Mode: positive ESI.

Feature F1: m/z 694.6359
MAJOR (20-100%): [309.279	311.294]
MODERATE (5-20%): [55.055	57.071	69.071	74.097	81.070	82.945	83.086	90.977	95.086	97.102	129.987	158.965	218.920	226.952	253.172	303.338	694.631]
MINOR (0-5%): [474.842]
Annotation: Likely formula C43H84NO5 ([M]+, ion C43H84NO5+). RT 12.5 min.

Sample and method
Source given for the study: environmental samples
Mass spectrometer: Q Exactive HF
Preparation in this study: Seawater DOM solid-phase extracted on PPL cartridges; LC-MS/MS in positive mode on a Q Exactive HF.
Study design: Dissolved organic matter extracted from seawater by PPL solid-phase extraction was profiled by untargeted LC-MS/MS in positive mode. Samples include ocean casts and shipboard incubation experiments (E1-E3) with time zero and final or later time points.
Extract: PPL solid-phase extraction
Setting: incubation experiment E2
Material: seawater dissolved organic matter
Method: LC-MS/MS positive mode, Q Exactive HF
Project: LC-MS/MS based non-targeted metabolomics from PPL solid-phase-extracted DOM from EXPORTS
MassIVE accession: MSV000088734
